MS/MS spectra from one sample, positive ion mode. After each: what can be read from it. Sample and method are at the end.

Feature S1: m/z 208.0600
> 10 %: [89.0382 [C7H5+] 92.0510 116.0506 117.0544 133.0518 [C8H7NO+•] 134.0604 [C8H8NO+ loss of C2H2O3] 144.0449 [C9H6NO+ loss of CH2O2 + H2O] 148.0355 162.0538 [C9H8NO2+ loss of CH2O2]]
≤ 10 %: [79.0552 106.0677 107.0471 110.0731 131.0730 135.0628 145.0492 149.0424 149.1034]
-> Ion formula C10H10NO4+; adduct and structure open. This ion alone may not settle the call. RT 169 s.

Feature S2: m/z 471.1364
> 10 %: [106.0651 [C7H8N+] 118.0671 130.0673 146.0570 160.0437 173.0701 [C10H9N2O+] 174.0530 191.0830 201.0640 210.0551 [C13H8NO2+] 213.0645 [C4H13N4O4S+] 217.0630 237.1237 [C12H17N2O3+] 249.0668 259.0685 [C9H15N4OS2+] 267.0807 277.0687 333.0878]
-> Best ion formula, uncertain: C19H27N4O6S2+. This scan alone may not settle the call. RT 187 s.

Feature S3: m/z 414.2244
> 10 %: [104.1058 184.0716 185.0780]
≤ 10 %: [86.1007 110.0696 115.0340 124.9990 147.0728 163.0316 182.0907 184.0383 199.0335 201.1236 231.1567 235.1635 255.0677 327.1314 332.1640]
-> Best ion formula, uncertain: C17H37NO8P+. This scan alone may not settle the call. RT 203 s.

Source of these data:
Source: Mus musculus
Mass spectrometer: maXis
Preparation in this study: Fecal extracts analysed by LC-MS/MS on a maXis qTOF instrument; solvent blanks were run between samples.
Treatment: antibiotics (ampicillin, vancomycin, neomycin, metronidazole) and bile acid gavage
Time: week 1
Method: maXis qTOF, LC-MS/MS
Material: feces
Study: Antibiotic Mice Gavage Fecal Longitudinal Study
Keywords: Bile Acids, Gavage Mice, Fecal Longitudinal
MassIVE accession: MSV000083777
